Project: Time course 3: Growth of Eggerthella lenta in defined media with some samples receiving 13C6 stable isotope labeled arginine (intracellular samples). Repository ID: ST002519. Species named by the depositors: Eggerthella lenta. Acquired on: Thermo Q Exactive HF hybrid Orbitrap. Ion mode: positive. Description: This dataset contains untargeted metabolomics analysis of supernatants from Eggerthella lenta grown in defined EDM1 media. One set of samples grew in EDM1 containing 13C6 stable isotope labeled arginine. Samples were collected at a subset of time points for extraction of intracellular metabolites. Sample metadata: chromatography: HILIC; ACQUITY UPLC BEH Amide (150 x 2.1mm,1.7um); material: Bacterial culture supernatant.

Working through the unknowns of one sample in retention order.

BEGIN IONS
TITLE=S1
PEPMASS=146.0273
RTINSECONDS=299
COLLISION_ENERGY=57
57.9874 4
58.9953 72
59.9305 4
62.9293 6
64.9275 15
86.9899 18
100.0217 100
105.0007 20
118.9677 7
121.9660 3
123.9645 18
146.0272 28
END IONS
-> C5H8NO2S+; most likely C5H7NO2S as [M+H]+. No structure assigned. Likely class: Carboxylic acids and derivatives. Estimated probability 0.86.
Ranked candidates for C5H7NO2S [M+H]+: 2-methyl-4,5-dihydro-1,3-thiazole-4-carboxylic acid, CC1=NC(C(=O)O)CS1: 0.39; 5-methyl-2H-1,3-thiazole-5-carboxylic acid, CC1(C(=O)O)C=NCS1: 0.06; 2-methyl-5H-1,3-thiazole-2-carboxylic acid, CC1(C(=O)O)N=CCS1: 0.05; 3,6-dihydro-2H-1,4-thiazine-3-carboxylic acid, O=C(O)C1CSCC=N1: 0.05; something else: 0.45
Peak formulas, by exact mass: 58.9953 = C2H3S+ (C3H5NO2 lost); 86.9899 = C3H3OS+ (C2H5NO lost); 100.0217 = C4H6NS+ (CH2O2 lost); 105.0007 = C3H5O2S+ (C2H3N lost); 146.0272 = precursor

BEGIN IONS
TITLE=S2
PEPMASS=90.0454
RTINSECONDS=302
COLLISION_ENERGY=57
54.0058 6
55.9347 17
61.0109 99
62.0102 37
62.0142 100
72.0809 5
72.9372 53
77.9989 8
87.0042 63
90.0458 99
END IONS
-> Ion formula C4H9S+; adduct and structure open. The selected precursor is its M+1 isotope peak.

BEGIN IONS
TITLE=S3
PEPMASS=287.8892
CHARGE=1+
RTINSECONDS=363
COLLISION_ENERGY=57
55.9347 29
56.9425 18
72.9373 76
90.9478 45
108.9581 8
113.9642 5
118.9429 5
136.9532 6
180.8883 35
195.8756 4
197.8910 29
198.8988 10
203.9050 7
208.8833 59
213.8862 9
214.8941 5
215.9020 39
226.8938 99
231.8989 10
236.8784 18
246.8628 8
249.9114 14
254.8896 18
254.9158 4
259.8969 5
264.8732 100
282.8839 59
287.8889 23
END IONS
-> Reads as inorganic or metal-containing ion. Estimated probability 0.80.
